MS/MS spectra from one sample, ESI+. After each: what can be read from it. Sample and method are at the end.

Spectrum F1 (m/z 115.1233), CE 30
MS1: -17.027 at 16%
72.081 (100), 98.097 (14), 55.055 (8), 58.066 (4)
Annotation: C6H15N2+; most likely C6H14N2 as [M+H]+. No structure assigned. tR 6.8 min.
Ranked candidates for C6H14N2 [M+H]+: 2,4,5-trimethylimidazolidine, CC1NC(C)C(C)N1 (0.04); 2-methyl-1,3-diazepane, CC1NCCCCN1 (0.04); N'-ethenylbutane-1,4-diamine, C=CNCCCCN (0.04); 2-(aziridin-1-yl)-2-methylpropan-1-amine, CC(C)(CN)N1CC1 (0.03); not listed (0.85)
Peaks: 98.097 C6H12N+ (NH3 lost); 72.081 C4H10N+ (C2H5N lost); 55.055 C4H7+ (C2H8N2 lost)

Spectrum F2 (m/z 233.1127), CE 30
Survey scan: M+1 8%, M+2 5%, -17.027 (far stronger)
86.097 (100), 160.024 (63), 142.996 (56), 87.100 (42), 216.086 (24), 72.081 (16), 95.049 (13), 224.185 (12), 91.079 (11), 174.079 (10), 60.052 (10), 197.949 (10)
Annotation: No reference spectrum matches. Formula: undetermined. Precursor loses NH3 to 216.086. Fragments with one fitting formula: 95.049 C6H7O+, 86.097 C5H12N+, 72.081 C4H10N+. tR 6.8 min.

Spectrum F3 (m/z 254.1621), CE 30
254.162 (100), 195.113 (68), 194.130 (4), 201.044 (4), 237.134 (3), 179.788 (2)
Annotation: [M+H]+ of C11H19N5O2; a weak lead is Verpacamide A, NC(N)=NCCCC1NC(=O)C2CCCN2C1=O or something close to it. Likely class: Carboxylic acids and derivatives. tR 6.8 min.
Ranked candidates for C11H19N5O2 [M+H]+: Verpacamide A, NC(N)=NCCCC1NC(=O)C2CCCN2C1=O (0.59); not listed (0.41)
Peaks: 254.162 C11H20N5O2+ precursor; 195.113 C10H15N2O2+ (CH5N3 lost); 194.130 C10H16N3O+ (CH4N2O lost)

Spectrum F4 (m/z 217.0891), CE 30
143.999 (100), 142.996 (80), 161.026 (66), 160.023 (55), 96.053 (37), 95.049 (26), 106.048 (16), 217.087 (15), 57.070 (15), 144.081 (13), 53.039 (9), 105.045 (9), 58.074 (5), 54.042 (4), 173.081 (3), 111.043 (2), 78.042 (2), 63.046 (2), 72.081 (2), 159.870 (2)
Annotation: Reads as magnesium adduct ion (MgC4H16N3O4Na+). tR 6.8 min.

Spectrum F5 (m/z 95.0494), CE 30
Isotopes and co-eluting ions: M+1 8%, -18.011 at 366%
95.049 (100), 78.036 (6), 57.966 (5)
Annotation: Ion formula C6H7O+; adduct and structure open. A better scan would help confirm this. tR 6.8 min.

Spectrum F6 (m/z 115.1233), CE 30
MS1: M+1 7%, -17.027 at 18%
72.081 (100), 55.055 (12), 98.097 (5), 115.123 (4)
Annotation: C6H15N2+; most likely C6H14N2 as [M+H]+. No structure assigned. tR 6.8 min.
Ranked candidates for C6H14N2 [M+H]+: 2,4,5-trimethylimidazolidine, CC1NC(C)C(C)N1 (0.04); 2-methyl-1,3-diazepane, CC1NCCCCN1 (0.04); N'-ethenylbutane-1,4-diamine, C=CNCCCCN (0.04); 2-(aziridin-1-yl)-2-methylpropan-1-amine, CC(C)(CN)N1CC1 (0.03); not listed (0.85)
Peaks: 115.123 C6H15N2+ precursor; 98.097 C6H12N+ (NH3 lost); 72.081 C4H10N+ (C2H5N lost); 55.055 C4H7+ (C2H8N2 lost)

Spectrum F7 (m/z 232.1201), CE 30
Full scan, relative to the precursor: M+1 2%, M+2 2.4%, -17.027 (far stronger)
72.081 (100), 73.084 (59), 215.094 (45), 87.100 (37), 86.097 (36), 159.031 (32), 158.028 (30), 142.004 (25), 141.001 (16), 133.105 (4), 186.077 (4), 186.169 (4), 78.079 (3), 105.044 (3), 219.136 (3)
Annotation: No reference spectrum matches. Formula: undetermined. Precursor loses NH3 to 215.094. Fragments with one fitting formula: 86.097 C5H12N+, 72.081 C4H10N+. tR 6.8 min.

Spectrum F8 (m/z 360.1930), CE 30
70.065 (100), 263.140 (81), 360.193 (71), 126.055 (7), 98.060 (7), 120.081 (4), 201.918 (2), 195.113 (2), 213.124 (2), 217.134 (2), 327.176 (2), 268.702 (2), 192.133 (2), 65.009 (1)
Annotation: [M+H]+ of C19H25N3O4; probably Pro-Pro-Phe, O=C(O)C(Cc1ccccc1)NC(=O)C1CCCN1C(=O)C1CCCN1 or a near isomer. Likely class: Polypeptides. tR 6.8 min.
Ranked candidates for C19H25N3O4 [M+H]+: Pro-Pro-Phe, O=C(O)C(Cc1ccccc1)NC(=O)C1CCCN1C(=O)C1CCCN1 (0.71); not listed (0.29)
Peaks: 360.193 C19H26N3O4+ precursor; 263.140 C14H19N2O3+ (C5H7NO lost); 126.055 C6H8NO2+; 98.060 C5H8NO+; 70.065 C4H8N+

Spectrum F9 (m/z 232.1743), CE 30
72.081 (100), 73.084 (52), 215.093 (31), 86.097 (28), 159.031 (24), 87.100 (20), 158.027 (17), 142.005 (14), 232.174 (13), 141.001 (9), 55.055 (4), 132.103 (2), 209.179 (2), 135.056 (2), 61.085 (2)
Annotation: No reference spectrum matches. Formula: undetermined. Fragments with one fitting formula: 86.097 C5H12N+, 72.081 C4H10N+. The spectrum may be mixed. tR 6.8 min.

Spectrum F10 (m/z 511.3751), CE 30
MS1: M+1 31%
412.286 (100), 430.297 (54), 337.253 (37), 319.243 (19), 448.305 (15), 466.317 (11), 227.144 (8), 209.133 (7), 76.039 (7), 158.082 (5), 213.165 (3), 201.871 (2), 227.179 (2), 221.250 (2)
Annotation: C28H51N2O6+; most likely C28H47NO6 as [M+NH4]+. No structure assigned. Likely class: Steroids and steroid derivatives. tR 6.8 min.
Ranked candidates for C28H47NO6 [M+NH4]+: CCOC(=O)CNC(=O)CCC(C)C1CCC2C3C(O)CC4CC(O)CCC4(C)C3CC(O)C12C (0.30); not listed (0.70)
Peaks: 466.317 C26H44NO6+ (C2H7N lost); 430.297 C26H40NO4+ (C2H11NO2 lost); 412.286 C26H38NO3+ (C2H13NO3 lost); 227.144 C16H19O+; 209.133 C16H17+; 158.082 C7H12NO3+; 76.039 C2H6NO2+

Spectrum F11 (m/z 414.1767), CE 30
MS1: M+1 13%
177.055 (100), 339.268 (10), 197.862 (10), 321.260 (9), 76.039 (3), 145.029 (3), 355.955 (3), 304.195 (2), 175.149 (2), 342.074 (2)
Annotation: Tentative composition C19H28NO9+. tR 6.9 min.
Peaks: 177.055 C10H9O3+

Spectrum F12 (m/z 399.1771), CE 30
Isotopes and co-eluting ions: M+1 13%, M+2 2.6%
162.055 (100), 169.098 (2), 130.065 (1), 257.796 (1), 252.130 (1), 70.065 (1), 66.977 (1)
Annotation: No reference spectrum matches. Ranked ion formulas (unconfirmed): C18H27N2O8+ (score 0.66, explains 73%). tR 6.9 min.

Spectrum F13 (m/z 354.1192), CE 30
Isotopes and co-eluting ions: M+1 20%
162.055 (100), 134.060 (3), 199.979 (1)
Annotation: Tentative composition C16H20NO8+. tR 6.9 min.
Ranked candidates for C16H19NO8 [M+H]+: Nc1ccc(C=CC(=O)OC2CC(O)(C(=O)O)CC(O)C2O)cc1O (0.21); Nc1cc(C=CC(=O)OC2CC(O)(C(=O)O)CC(O)C2O)ccc1O (0.08); Nc1cc(C=CC(=O)OC2C(O)CC(O)(C(=O)O)CC2O)ccc1O (0.06); Nc1ccc(C=CC(=O)OC2C(O)CC(O)(C(=O)O)CC2O)cc1O (0.04); not listed (0.61)
Peaks: 162.055 C9H8NO2+

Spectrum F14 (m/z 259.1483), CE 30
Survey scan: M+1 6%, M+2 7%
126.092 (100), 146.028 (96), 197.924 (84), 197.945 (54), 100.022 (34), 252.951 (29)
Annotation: Ion formula C12H23N2O2S+; adduct and structure open. A better scan would help confirm this. tR 6.9 min.
Peaks: 146.028 C5H8NO2S+; 126.092 C7H12NO+; 100.022 C4H6NS+

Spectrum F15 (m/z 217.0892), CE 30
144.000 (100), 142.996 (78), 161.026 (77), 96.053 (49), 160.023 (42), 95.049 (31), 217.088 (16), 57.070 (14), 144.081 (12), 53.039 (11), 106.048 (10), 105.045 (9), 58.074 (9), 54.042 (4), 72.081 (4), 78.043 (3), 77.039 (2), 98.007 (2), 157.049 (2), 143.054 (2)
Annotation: Reads as magnesium adduct ion (MgC4H16N3O4Na+). tR 6.9 min.

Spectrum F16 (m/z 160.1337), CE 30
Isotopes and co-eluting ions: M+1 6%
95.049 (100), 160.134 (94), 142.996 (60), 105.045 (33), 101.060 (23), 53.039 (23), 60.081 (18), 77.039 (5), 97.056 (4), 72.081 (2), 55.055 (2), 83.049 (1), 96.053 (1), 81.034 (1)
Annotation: Ion formula C8H18NO2+; adduct and structure open. Much of the strong signal is not assigned to this ion. tR 6.9 min.

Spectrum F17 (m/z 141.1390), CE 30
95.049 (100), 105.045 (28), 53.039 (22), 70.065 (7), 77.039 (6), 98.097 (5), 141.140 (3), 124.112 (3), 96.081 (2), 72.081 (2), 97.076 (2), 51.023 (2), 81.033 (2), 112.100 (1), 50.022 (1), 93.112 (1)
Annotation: C8H17N2+; most likely C8H16N2 as [M+H]+. No structure assigned. Much of the strong signal is not assigned to this ion. The spectrum may be mixed. tR 6.9 min.

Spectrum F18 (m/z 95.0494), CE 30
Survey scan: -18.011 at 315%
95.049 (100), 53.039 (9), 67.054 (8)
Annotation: C6H7O+; most likely C6H6O as [M+H]+. No structure assigned. tR 6.9 min.
Ranked candidates for C6H6O [M+H]+: Phenol, Oc1ccccc1 (0.41); bicyclo[2.2.0]hex-5-en-2-one, O=C1CC2C=CC12 (0.04); not listed (0.55)
Peaks: 95.049 C6H7O+ precursor; 67.054 C5H7+ (CO lost); 53.039 C4H5+ (C2H2O lost)

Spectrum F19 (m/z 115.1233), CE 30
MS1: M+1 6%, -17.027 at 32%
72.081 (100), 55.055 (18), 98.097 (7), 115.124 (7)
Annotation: C6H15N2+; most likely C6H14N2 as [M+H]+. No structure assigned. tR 6.9 min.
Ranked candidates for C6H14N2 [M+H]+: 2,4,5-trimethylimidazolidine, CC1NC(C)C(C)N1 (0.04); 2-methyl-1,3-diazepane, CC1NCCCCN1 (0.04); N'-ethenylbutane-1,4-diamine, C=CNCCCCN (0.04); 2-(aziridin-1-yl)-2-methylpropan-1-amine, CC(C)(CN)N1CC1 (0.03); not listed (0.85)
Peaks: 115.124 C6H15N2+ precursor; 98.097 C6H12N+ (NH3 lost); 72.081 C4H10N+ (C2H5N lost); 55.055 C4H7+ (C2H8N2 lost)

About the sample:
Acquired on: Thermo Q Exactive Plus Orbitrap
Study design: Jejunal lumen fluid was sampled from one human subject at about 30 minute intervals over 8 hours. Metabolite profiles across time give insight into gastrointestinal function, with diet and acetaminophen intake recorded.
This injection: method: HILIC, positive mode; run type: pooled QC; material: Jejunum
Study: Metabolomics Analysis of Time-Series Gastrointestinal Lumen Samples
